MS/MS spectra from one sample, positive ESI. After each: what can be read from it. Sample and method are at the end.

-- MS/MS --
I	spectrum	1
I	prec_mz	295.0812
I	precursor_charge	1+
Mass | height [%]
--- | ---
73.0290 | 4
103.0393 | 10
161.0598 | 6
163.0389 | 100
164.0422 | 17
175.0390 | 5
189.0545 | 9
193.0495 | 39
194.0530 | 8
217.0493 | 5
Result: Small ions: 103.0393 C4H7O3+. tR 1.1 min.

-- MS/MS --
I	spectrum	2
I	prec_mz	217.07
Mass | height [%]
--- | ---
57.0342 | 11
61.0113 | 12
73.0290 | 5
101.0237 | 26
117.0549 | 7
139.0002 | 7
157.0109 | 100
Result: Small ions: 117.0549 C5H9O3+, 101.0237 C4H5O3+, 73.0290 C3H5O2+. tR 1.2 min.

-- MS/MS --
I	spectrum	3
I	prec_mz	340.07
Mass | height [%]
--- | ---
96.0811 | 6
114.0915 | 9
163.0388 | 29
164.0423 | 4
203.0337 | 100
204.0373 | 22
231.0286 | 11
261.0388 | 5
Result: Small ions: 114.0915 C6H12NO+, 96.0811 C6H10N+. tR 1.5 min.

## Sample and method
Sample origin: Euphorbiaceae
Acquired on: Q-Exactive Plus
Preparation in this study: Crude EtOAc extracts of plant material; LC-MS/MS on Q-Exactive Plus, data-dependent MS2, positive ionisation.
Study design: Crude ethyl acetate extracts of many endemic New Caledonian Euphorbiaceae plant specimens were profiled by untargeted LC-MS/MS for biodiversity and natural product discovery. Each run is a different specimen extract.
Material: plant crude extract
Setting: New Caledonia
Extract: ethyl acetate
Method: Q-Exactive Plus, ddMS2, positive mode
Data set: New Caledonian Euphorbiaceae part2
Repository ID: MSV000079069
